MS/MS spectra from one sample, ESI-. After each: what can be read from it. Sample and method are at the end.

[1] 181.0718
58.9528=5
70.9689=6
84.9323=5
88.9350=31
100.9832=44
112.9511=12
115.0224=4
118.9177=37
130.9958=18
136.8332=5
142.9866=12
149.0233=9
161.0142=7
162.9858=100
Ion formula probably C6H13O6-. Some main peaks are unassigned, so the spectrum may be mixed. Retention 623 s. CE 35.

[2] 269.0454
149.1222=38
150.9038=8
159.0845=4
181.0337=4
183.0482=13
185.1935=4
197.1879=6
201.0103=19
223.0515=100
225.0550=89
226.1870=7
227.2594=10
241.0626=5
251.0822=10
Ion formula probably C15H9O5-. Some main peaks are unassigned, so the spectrum may be mixed. Retention 627 s. CE 35.

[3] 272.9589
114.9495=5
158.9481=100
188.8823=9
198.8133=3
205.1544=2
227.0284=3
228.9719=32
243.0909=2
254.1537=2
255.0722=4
Likely inorganic or metal-containing ion. Confidence 0.65. Retention 631 s. CE 35.

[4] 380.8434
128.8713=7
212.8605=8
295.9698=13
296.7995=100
Likely inorganic or metal-containing ion. Confidence 0.65. Retention 633 s. CE 35.

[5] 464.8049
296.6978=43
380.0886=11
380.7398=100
Likely inorganic or metal-containing ion. Confidence 0.65. Retention 636 s. CE 35.

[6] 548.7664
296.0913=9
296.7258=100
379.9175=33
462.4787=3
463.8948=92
Likely inorganic or metal-containing ion. Confidence 0.65. Retention 637 s. CE 35.

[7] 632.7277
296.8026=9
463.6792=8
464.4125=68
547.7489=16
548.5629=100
Likely inorganic or metal-containing ion. Confidence 0.65. Retention 637 s. CE 35.

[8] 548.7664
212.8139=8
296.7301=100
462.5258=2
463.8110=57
Likely inorganic or metal-containing ion. Confidence 0.65. Retention 638 s. CE 35.

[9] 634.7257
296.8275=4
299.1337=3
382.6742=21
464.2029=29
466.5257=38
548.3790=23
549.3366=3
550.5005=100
Likely inorganic or metal-containing ion. Confidence 0.65. Retention 649 s. CE 35.

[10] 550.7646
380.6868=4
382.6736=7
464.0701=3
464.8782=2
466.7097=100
Likely inorganic or metal-containing ion. Confidence 0.65. Retention 654 s. CE 35.

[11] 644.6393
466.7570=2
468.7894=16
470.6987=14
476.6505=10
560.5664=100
Likely inorganic or metal-containing ion. Confidence 0.65. Retention 659 s. CE 35.

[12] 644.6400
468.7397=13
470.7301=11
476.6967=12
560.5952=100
Likely inorganic or metal-containing ion. Confidence 0.65. Retention 661 s. CE 35.

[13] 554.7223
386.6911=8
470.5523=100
Likely inorganic or metal-containing ion. Confidence 0.65. Retention 663 s. CE 35.

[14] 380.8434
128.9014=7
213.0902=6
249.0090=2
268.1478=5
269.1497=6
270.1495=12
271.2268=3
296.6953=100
Likely inorganic or metal-containing ion. A better scan would help confirm this. Confidence 0.78. Retention 670 s. CE 35.

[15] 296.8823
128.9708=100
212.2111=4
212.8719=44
Likely inorganic or metal-containing ion. Confidence 0.65. Retention 670 s. CE 35.

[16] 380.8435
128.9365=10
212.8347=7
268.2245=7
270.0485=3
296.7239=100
Likely inorganic or metal-containing ion. Confidence 0.65. Retention 673 s. CE 35.

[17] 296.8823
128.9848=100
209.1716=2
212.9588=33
Likely inorganic or metal-containing ion. A better scan would help confirm this. Confidence 0.78. Retention 673 s. CE 35.

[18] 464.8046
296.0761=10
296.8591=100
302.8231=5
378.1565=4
Likely inorganic or metal-containing ion. Confidence 0.65. Retention 673 s. CE 35.

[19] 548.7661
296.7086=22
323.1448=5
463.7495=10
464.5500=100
Likely inorganic or metal-containing ion. Confidence 0.65. Retention 674 s. CE 35.

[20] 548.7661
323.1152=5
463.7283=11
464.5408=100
Likely inorganic or metal-containing ion. Confidence 0.65. Retention 676 s. CE 35.

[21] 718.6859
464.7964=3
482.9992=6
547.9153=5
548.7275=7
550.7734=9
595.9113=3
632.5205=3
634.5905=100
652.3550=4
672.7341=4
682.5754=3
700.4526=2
Formula candidates: C50H88NO- 0.09. Retention 681 s. CE 35.

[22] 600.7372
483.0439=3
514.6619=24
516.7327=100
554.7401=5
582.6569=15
Likely inorganic or metal-containing ion. Confidence 0.65. Retention 683 s. CE 35.

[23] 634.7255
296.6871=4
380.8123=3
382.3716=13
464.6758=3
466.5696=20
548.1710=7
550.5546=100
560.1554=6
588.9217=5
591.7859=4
Likely inorganic or metal-containing ion. Confidence 0.65. Retention 685 s. CE 35.

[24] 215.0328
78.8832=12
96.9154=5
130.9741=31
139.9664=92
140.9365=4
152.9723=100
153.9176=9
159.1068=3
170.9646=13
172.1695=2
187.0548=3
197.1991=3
Ion formula probably C5H12O7P-. Some main peaks are unassigned, so the spectrum may be mixed. Retention 704 s. CE 35.

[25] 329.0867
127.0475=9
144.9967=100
Formula candidates: C8H18N4O8P- 0.20. Retention 711 s. CE 35.

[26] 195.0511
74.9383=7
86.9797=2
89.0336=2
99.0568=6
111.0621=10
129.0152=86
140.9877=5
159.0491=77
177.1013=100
Ion formula probably C6H11O7-. Some main peaks are unassigned, so the spectrum may be mixed. Retention 718 s. CE 35.

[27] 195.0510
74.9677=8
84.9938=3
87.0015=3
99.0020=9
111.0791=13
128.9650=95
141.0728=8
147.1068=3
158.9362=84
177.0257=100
Ion formula probably C6H11O7-. Some main peaks are unassigned, so the spectrum may be mixed. The spectrum may be mixed. Retention 719 s. CE 35.

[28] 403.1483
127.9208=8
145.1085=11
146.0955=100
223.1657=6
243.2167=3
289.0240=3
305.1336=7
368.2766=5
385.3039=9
No annotation. Retention 723 s. CE 35.

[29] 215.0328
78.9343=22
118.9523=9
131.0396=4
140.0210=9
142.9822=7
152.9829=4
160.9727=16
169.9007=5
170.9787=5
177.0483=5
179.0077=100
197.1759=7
Ion formula probably C5H12O7P-. A better scan would help confirm this. Retention 723 s. CE 35.

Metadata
Listed for the study as a whole: Petroselinum crispum, blank sample
Instrument: LTQ-FT (Thermo Fisher Scientific)
This injection: cultivar: Paramount; tissue: shoot; treatment: greenhouse grown; organism: Petroselinum crispum
Data set: LC-MS analysis of parsley
